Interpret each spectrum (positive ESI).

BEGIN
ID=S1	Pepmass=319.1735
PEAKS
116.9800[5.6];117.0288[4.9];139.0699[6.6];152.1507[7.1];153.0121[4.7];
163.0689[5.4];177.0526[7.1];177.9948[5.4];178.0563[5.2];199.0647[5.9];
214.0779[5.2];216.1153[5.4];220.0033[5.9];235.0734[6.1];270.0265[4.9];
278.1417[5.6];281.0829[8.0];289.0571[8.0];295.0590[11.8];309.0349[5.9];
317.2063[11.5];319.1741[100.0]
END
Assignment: Best ion formula, uncertain: C13H28NaO7+. Another ion of the same compound would help confirm this. RT 1.9 min.

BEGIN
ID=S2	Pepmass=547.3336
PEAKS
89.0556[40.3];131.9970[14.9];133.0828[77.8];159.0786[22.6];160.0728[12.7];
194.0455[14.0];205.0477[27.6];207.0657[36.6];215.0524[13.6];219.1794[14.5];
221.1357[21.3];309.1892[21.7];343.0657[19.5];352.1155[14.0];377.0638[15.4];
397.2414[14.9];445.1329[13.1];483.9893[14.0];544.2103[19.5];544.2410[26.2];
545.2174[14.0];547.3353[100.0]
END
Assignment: Best ion formula, uncertain: C24H51O13+. Some main peaks are unassigned, so the spectrum may be mixed. RT 2.4 min.

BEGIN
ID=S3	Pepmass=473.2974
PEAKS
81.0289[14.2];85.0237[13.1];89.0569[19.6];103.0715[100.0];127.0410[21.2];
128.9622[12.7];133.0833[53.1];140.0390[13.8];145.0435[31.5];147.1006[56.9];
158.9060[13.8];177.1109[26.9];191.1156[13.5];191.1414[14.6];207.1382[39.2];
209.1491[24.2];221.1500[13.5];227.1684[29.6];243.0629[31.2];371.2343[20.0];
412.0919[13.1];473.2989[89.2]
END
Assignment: Best ion formula, uncertain: C21H45O11+. A better scan would help confirm this. Some main peaks are unassigned, so the spectrum may be mixed. RT 2.5 min.

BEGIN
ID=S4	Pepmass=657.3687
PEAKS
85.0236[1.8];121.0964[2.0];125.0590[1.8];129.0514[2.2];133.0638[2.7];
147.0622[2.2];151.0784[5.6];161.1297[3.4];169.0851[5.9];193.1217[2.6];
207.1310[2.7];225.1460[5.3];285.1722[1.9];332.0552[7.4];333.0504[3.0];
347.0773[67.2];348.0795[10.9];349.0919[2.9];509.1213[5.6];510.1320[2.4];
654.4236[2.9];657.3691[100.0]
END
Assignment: Best ion formula, uncertain: C28H58NaO15+. Another ion of the same compound would help confirm this. RT 2.6 min.

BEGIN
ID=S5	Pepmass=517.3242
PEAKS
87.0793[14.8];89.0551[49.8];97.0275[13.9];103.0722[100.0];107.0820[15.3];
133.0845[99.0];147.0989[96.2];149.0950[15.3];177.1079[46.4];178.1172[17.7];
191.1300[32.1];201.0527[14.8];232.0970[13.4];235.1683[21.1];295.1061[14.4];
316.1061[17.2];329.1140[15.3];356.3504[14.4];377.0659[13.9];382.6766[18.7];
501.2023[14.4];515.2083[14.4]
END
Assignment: The ion is C23H49O12+. A better scan would help confirm this. Some main peaks are unassigned, so the spectrum may be mixed. RT 2.7 min.

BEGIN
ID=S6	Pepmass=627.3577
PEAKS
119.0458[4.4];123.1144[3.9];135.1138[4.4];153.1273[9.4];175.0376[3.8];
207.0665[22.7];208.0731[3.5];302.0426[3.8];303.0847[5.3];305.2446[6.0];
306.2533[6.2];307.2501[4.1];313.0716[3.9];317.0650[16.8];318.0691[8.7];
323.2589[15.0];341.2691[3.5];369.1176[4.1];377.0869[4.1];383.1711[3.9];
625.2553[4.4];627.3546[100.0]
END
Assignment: Best ion formula, uncertain: C27H56NaO14+. Another ion of the same compound would help confirm this. RT 2.9 min.

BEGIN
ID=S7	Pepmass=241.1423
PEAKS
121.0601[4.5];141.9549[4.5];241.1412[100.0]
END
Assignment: Best ion formula, uncertain: C13H21O4+. Another ion of the same compound would help confirm this. RT 3.0 min.

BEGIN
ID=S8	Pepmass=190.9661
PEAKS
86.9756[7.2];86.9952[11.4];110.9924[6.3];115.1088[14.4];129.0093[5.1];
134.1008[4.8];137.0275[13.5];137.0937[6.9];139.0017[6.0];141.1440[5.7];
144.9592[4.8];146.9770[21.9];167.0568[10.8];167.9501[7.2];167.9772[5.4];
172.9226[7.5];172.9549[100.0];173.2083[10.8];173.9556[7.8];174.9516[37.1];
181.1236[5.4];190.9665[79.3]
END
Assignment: Likely inorganic or metal-containing ion. Confidence 0.80. RT 4.0 min.

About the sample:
Species: Citrus sinensis
Acquired on: maXis 4G
Extract: ethanol (100%)
Material: leaf
Project: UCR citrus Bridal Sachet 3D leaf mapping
Tags: citrus, orange, HLB, greening, leaf
Accession: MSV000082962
